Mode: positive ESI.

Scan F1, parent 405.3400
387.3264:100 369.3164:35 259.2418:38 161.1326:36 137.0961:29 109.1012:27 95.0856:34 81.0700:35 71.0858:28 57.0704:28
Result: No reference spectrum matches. No formula scored well. Small ions: 161.1326 C12H17+, 109.1012 C8H13+, 95.0856 C7H11+, 81.0700 C6H9+, 71.0858 C5H11+, 57.0704 C4H9+. Eluted at 5.7 min.

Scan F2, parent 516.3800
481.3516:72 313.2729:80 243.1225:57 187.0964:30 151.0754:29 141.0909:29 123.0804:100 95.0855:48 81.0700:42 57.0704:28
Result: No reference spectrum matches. No formula scored well. Small ions: 95.0855 C7H11+, 81.0700 C6H9+, 57.0704 C4H9+. Eluted at 5.7 min.

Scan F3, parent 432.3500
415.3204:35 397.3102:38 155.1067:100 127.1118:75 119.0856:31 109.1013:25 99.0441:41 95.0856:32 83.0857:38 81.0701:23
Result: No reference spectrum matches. Ranked ion formulas (unconfirmed): C24H50NO3S+, score 0.58. If C24H50NO3S+: fragments: 155.1067 C9H15O2+, 127.1118 C8H15O+, 119.0856 C9H11+, 109.1013 C8H13+, 99.0441 C5H7O2+, 95.0856 C7H11+, 83.0857 C6H11+, 81.0701 C6H9+. Eluted at 5.6 min.

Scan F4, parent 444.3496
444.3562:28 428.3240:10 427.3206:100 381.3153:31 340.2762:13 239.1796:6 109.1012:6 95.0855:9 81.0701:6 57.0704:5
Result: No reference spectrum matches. Ranked ion formulas (unconfirmed): C28H46NO3+, score 0.59. If C28H46NO3+: fragments: 427.3206 C28H43O3+, 381.3153 C27H41O+, 239.1796 C18H23+, 109.1012 C8H13+, 95.0855 C7H11+, 81.0701 C6H9+, 57.0704 C4H9+. Eluted at 5.7 min.

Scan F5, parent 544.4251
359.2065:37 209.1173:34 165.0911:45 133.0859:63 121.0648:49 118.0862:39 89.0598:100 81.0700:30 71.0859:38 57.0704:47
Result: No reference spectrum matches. No formula scored well. Small ions: 118.0862 C5H12NO2+, 89.0598 C4H9O2+, 81.0700 C6H9+, 71.0859 C5H11+, 57.0704 C4H9+. Often a marker: 89.0598 (polyethylene glycol unit); isomers are possible. Eluted at 5.7 min.

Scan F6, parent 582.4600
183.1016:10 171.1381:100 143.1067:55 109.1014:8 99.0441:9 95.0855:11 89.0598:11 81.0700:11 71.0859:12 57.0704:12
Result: [M+NH4]+ of C30H60O9; a weak lead is CCCCCCCCCCCCCCCC(=O)OCCOCCOCCOCCOCCOCCOCCO or something close to it. This scan alone may not settle the call. Estimated probability 0.56. Eluted at 5.7 min.
Peak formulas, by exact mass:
57.0704: C4H9+
71.0859: C5H11+
81.0700: C6H9+
89.0598: C4H9O2+
95.0855: C7H11+
99.0441: C5H7O2+
109.1014: C8H13+
143.1067: C8H15O2+
171.1381: C10H19O2+
183.1016: C10H15O3+
Chance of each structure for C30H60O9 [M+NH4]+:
CCCCCCCCCCCCCCCC(=O)OCCOCCOCCOCCOCCOCCOCCO 0.56
other 0.44

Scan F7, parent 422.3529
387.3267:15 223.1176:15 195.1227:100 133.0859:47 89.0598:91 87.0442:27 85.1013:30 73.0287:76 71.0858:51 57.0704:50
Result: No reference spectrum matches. No formula scored well. Small ions: 89.0598 C4H9O2+, 87.0442 C4H7O2+, 85.1013 C6H13+, 73.0287 C3H5O2+, 71.0858 C5H11+, 57.0704 C4H9+. Often a marker: 89.0598 (polyethylene glycol unit); isomers are possible. Eluted at 5.7 min.

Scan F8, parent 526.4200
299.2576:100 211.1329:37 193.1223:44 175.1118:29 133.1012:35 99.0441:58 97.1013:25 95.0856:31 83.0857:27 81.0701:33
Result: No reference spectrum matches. Ranked ion formulas (unconfirmed): C29H56N3O5+, score 0.17. Small ions: 97.1013 C7H13+, 95.0856 C7H11+, 83.0857 C6H11+, 81.0701 C6H9+. Eluted at 5.7 min.

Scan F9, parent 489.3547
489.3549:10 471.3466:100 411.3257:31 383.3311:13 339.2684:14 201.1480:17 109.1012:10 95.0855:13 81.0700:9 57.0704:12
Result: Ion formula probably C30H49O5+. Estimated probability 0.59. Eluted at 5.7 min.
Peak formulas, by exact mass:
57.0704: C4H9+
81.0700: C6H9+
95.0855: C7H11+
109.1012: C8H13+
201.1480: C11H21O3+
339.2684: C24H35O+ (C6H14O4 lost)
383.3311: C27H43O+ (C3H6O4 lost)
411.3257: C28H43O2+ (C2H6O3 lost)
471.3466: C30H47O4+ (H2O lost)
489.3549: C30H49O5+ precursor

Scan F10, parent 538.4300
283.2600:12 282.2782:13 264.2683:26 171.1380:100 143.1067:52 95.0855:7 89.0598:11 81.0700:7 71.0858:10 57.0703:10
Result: Ion formula probably C28H60NO8+. This scan alone may not settle the call. Estimated probability 0.64. Eluted at 5.8 min.
Peak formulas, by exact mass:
57.0703: C4H9+
71.0858: C5H11+
81.0700: C6H9+
95.0855: C7H11+
143.1067: C8H15O2+
171.1380: C10H19O2+
264.2683: C18H34N+
282.2782: C18H36NO+

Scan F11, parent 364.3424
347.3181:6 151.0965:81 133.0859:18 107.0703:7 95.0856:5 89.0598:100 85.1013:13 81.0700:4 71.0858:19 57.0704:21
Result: [M+NH4]+ of C20H42O4; a weak lead is 2-[2-(2-tetradecoxyethoxy)ethoxy]ethanol, CCCCCCCCCCCCCCOCCOCCOCCO or something close to it. Estimated probability 0.59. Eluted at 5.7 min.
Peak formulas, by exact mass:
57.0704: C4H9+
71.0858: C5H11+
81.0700: C6H9+
85.1013: C6H13+
95.0856: C7H11+
107.0703: C4H11O3+
151.0965: C6H15O4+
Chance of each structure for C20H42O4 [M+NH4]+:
2-[2-(2-tetradecoxyethoxy)ethoxy]ethanol, CCCCCCCCCCCCCCOCCOCCOCCO 0.59
other 0.41

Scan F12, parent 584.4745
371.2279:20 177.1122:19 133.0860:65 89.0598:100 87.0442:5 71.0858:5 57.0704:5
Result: [M+NH4]+ of C30H62O9; a weak lead is CCCCCCCCCCCCCCOCCOCCOCCOCCOCCOCCOCCOCCO or something close to it. Estimated probability 0.62. Eluted at 5.7 min.
Peak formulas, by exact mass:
57.0704: C4H9+
71.0858: C5H11+
87.0442: C4H7O2+
89.0598: C4H9O2+
177.1122: C8H17O4+
371.2279: C16H35O9+
Chance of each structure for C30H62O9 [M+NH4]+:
CCCCCCCCCCCCCCOCCOCCOCCOCCOCCOCCOCCOCCO 0.62
other 0.38

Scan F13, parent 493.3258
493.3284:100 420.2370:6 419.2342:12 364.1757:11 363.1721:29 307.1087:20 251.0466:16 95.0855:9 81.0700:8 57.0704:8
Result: Ion formula probably C30H46NaO4+. Eluted at 5.7 min.

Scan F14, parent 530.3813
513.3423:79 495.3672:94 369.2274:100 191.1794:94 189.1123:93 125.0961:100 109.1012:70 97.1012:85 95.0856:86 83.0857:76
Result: Likely formula C32H48O5 ([M+NH4]+, ion C32H52NO5+). This scan alone may not settle the call. Estimated probability 0.88. Eluted at 5.8 min.
Peak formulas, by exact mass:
83.0857: C6H11+
95.0856: C7H11+
97.1012: C7H13+
109.1012: C8H13+
189.1123: C9H17O4+
191.1794: C14H23+

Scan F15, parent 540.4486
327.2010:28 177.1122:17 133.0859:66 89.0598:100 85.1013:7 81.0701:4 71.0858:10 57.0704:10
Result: [M+NH4]+ of C28H58O8; a weak lead is CCCCCCCCCCCCCCOCCOCCOCCOCCOCCOCCOCCO or something close to it. Likely class: Organooxygen compounds. Estimated probability 0.58. Eluted at 5.7 min.
Peak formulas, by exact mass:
57.0704: C4H9+
71.0858: C5H11+
81.0701: C6H9+
85.1013: C6H13+
327.2010: C14H31O8+
Chance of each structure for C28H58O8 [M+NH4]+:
CCCCCCCCCCCCCCOCCOCCOCCOCCOCCOCCOCCO 0.58
other 0.42

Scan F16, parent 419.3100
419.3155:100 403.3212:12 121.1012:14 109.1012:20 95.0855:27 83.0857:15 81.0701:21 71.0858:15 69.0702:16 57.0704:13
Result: Ion formula probably C24H44NaO4+. This ion alone may not settle the call. Estimated probability 0.68. Eluted at 5.6 min.
Peak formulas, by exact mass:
57.0704: C4H9+
69.0702: C5H9+
71.0858: C5H11+
81.0701: C6H9+
83.0857: C6H11+
95.0855: C7H11+
109.1012: C8H13+
419.3155: C24H44NaO4+ precursor

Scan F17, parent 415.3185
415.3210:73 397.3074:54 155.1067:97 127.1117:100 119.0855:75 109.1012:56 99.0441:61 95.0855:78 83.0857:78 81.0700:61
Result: Likely formula C27H42O3 ([M+H]+, ion C27H43O3+). Estimated probability 0.81. Eluted at 5.6 min.
Peak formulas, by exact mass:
81.0700: C6H9+
83.0857: C6H11+
95.0855: C7H11+
99.0441: C5H7O2+
109.1012: C8H13+
119.0855: C9H11+
127.1117: C8H15O+
155.1067: C9H15O2+
415.3210: C27H43O3+ precursor

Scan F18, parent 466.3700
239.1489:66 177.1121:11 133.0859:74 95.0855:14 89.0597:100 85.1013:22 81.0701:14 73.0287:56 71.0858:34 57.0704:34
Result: Ion formula probably C24H52NO7+. This scan alone may not settle the call. Estimated probability 0.73. Eluted at 5.7 min.
Peak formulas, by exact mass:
57.0704: C4H9+
71.0858: C5H11+
73.0287: C3H5O2+
81.0701: C6H9+
85.1013: C6H13+
95.0855: C7H11+
239.1489: C10H23O6+
Chance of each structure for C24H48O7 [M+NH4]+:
CCCCCCCCCCCCCC(=O)OCCOCCOCCOCCOCCO 0.04
CCCCCCCCCCCCCOCCOCCOCCOCCOCCOC=O (in silico) 0.04
CCCCCCCCCCCCOCCOCCOCCOCCOCCOC(C)=O 0.03
other 0.89

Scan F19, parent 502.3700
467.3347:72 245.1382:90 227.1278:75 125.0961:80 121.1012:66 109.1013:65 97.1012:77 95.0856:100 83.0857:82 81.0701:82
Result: Ion formula probably C27H52NO7+. This scan alone may not settle the call. Estimated probability 0.60. Eluted at 5.6 min.
Peak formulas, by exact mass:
81.0701: C6H9+
83.0857: C6H11+
95.0856: C7H11+
97.1012: C7H13+
109.1013: C8H13+
227.1278: C12H19O4+
245.1382: C12H21O5+
467.3347: C27H47O6+ (H2O + NH3 lost)
Chance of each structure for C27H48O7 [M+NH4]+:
CCCCCCCCCc1ccc(OCCOCCOCCOCCOCCOCCO)cc1 0.10
CCCCCCC(C)(C)c1ccc(OCCOCCOCCOCCOCCOCCO)cc1 0.03
other 0.87

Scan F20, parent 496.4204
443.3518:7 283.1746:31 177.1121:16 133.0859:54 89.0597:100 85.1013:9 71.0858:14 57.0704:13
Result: Likely formula C26H54O7 ([M+NH4]+, ion C26H58NO7+). Estimated probability 0.87. Eluted at 5.7 min.
Peak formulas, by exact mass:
57.0704: C4H9+
71.0858: C5H11+
85.1013: C6H13+
283.1746: C12H27O7+
Chance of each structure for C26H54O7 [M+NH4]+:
3,6,9,12,15,18-Hexaoxadotriacontan-1-ol, CCCCCCCCCCCCCCOCCOCCOCCOCCOCCOCCO 0.30
CCCCCCCCCCCCC(C)OCCOCCOCCOCCOCCOCCO (in silico) 0.07
other 0.63

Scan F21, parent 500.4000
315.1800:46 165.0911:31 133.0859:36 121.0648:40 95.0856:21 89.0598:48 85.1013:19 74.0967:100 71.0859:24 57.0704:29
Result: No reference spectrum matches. No formula scored well. Small ions: 95.0856 C7H11+, 89.0598 C4H9O2+, 85.1013 C6H13+, 74.0967 C4H12N+, 71.0859 C5H11+, 57.0704 C4H9+. Often a marker: 89.0598 (polyethylene glycol unit); isomers are possible. Eluted at 5.7 min.

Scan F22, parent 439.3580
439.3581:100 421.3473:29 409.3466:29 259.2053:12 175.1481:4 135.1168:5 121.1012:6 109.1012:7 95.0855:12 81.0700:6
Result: Ion formula probably C30H47O2+. This scan alone may not settle the call. Estimated probability 0.80. Eluted at 5.7 min.
Peak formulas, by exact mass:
81.0700: C6H9+
95.0855: C7H11+
109.1012: C8H13+
135.1168: C10H15+
175.1481: C13H19+
259.2053: C18H27O+ (C12H20O lost)
409.3466: C29H45O+ (CH2O lost)
421.3473: C30H45O+ (H2O lost)
439.3581: C30H47O2+ precursor

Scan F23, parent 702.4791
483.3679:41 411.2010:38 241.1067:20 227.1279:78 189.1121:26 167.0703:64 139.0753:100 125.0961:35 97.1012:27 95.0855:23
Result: Ion formula probably C37H68NO11+. Eluted at 5.8 min.
Peak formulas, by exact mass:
95.0855: C7H11+
97.1012: C7H13+
139.0753: C8H11O2+
167.0703: C9H11O3+
189.1121: C9H17O4+
227.1279: C12H19O4+
241.1067: C12H17O5+
483.3679: C28H51O6+

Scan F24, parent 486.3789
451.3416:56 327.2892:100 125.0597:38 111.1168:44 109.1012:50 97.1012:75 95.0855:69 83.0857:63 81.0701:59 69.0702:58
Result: Ion formula probably C27H52NO6+. Estimated probability 0.59. Eluted at 5.6 min.
Peak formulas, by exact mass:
69.0702: C5H9+
81.0701: C6H9+
83.0857: C6H11+
95.0855: C7H11+
97.1012: C7H13+
109.1012: C8H13+
111.1168: C8H15+
125.0597: C7H9O2+
327.2892: C20H39O3+ (C7H13NO3 lost)
451.3416: C27H47O5+ (H2O + NH3 lost)

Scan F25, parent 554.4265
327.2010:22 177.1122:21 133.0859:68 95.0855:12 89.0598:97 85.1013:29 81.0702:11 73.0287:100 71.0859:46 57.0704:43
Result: Likely formula C28H56O9 ([M+NH4]+, ion C28H60NO9+). This scan alone may not settle the call. Estimated probability 0.90. Eluted at 5.6 min.
Peak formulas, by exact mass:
57.0704: C4H9+
71.0859: C5H11+
73.0287: C3H5O2+
81.0702: C6H9+
85.1013: C6H13+
89.0598: C4H9O2+
95.0855: C7H11+
177.1122: C8H17O4+
327.2010: C14H31O8+
Chance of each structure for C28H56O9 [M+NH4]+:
CCCCCCCCCCCCCC(=O)OCCOCCOCCOCCOCCOCCOCCO 0.23
other 0.77

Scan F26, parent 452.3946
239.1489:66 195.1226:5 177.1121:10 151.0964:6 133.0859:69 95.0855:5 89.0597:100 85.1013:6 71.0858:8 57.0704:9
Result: [M+NH4]+ of C24H50O6; probably CCCCCCCCCCCCCCOCCOCCOCCOCCOCCO or a near isomer. Estimated probability 0.74. Eluted at 5.7 min.
Peak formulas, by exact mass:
57.0704: C4H9+
71.0858: C5H11+
85.1013: C6H13+
95.0855: C7H11+
151.0964: C6H15O4+
195.1226: C8H19O5+
239.1489: C10H23O6+
Chance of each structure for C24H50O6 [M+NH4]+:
CCCCCCCCCCCCCCOCCOCCOCCOCCOCCO 0.74
other 0.26

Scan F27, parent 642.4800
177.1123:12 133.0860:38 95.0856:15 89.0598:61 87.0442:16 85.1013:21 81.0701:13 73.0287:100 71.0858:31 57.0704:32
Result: Likely formula C32H64O11 ([M+NH4]+, ion C32H68NO11+). This scan alone may not settle the call. Estimated probability 0.89. Eluted at 5.7 min.
Peak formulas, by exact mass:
57.0704: C4H9+
71.0858: C5H11+
73.0287: C3H5O2+
81.0701: C6H9+
85.1013: C6H13+
87.0442: C4H7O2+
89.0598: C4H9O2+
95.0856: C7H11+
177.1123: C8H17O4+
Chance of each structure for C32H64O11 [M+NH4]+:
CCCCCCCCCCCCCOCCOCCOCCOCCOCCOCCOCCOCCOCCOC=O (in silico) 0.12
CCCCCCCCCCCCCOCCOCCOCCOCCOCCOCCOCCOCCOCCC(=O)O 0.04
other 0.84

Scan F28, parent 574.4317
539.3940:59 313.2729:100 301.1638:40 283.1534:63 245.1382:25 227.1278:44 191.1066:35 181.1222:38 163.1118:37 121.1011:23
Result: Ion formula probably C31H60NO8+. Eluted at 5.8 min.
Peak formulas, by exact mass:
163.1118: C11H15O+
181.1222: C11H17O2+
191.1066: C12H15O2+
227.1278: C12H19O4+
245.1382: C12H21O5+
283.1534: C15H23O5+
301.1638: C15H25O6+
313.2729: C19H37O3+
539.3940: C31H55O7+ (H2O + NH3 lost)

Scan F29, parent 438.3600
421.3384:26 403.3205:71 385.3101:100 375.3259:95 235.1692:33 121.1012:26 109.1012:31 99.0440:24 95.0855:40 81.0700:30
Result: Likely formula C26H44O4 ([M+NH4]+, ion C26H48NO4+). This scan alone may not settle the call. Estimated probability 0.75. Eluted at 5.8 min.
Peak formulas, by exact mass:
81.0700: C6H9+
95.0855: C7H11+
99.0440: C5H7O2+
109.1012: C8H13+
235.1692: C15H23O2+
375.3259: C25H43O2+ (CH5NO2 lost)
385.3101: C26H41O2+ (2 H2O + NH3 lost)
403.3205: C26H43O3+ (H2O + NH3 lost)

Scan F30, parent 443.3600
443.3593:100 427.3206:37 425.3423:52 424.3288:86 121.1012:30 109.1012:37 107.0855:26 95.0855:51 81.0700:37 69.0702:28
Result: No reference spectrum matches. No formula scored well. Small ions: 109.1012 C8H13+, 107.0855 C8H11+, 95.0855 C7H11+, 81.0700 C6H9+, 69.0702 C5H9+. Eluted at 5.7 min.

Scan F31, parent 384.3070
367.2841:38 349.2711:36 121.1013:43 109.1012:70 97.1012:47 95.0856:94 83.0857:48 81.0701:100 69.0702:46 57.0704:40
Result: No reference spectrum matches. No formula scored well. Neutral losses: H2O + NH3 to 349.2711. Small ions: 109.1012 C8H13+, 97.1012 C7H13+, 95.0856 C7H11+, 83.0857 C6H11+, 81.0701 C6H9+, 69.0702 C5H9+, 57.0704 C4H9+. Eluted at 5.6 min.

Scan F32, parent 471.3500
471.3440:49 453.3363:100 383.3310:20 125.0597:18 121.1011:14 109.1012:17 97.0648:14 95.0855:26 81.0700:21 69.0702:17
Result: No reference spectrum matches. No formula scored well. Small ions: 109.1012 C8H13+, 95.0855 C7H11+, 81.0700 C6H9+, 69.0702 C5H9+. Eluted at 5.6 min.

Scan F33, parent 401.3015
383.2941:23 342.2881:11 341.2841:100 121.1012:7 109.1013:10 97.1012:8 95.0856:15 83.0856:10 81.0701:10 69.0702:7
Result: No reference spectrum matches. Ranked ion formulas (unconfirmed): C24H42NaO3+, score 0.14. Small ions: 109.1013 C8H13+, 97.1012 C7H13+, 95.0856 C7H11+, 83.0856 C6H11+, 81.0701 C6H9+, 69.0702 C5H9+. Eluted at 5.7 min.

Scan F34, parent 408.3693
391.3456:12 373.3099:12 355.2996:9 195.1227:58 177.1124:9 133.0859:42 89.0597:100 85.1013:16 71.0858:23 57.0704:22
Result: [M+NH4]+ of C22H46O5; a weak lead is 2-[2-[2-(2-tetradecoxyethoxy)ethoxy]ethoxy]ethanol, CCCCCCCCCCCCCCOCCOCCOCCOCCO or something close to it. Estimated probability 0.67. Eluted at 5.7 min.
Peak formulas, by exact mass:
57.0704: C4H9+
71.0858: C5H11+
85.1013: C6H13+
195.1227: C8H19O5+
Chance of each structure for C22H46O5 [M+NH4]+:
2-[2-[2-(2-tetradecoxyethoxy)ethoxy]ethoxy]ethanol, CCCCCCCCCCCCCCOCCOCCOCCOCCO 0.67
other 0.33

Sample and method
Source: Homo sapiens
Mass spectrometer: Q Exactive
Preparation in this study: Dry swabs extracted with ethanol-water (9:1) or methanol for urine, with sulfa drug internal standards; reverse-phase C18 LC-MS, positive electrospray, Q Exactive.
Clinical group: healthy
Method: C18 positive ESI, Q Exactive
Extract: ethanol-water (9:1)
Material: anal region
Data set: Amerindians UrbanizationGradient
Keywords: feces, urine, skin, urban
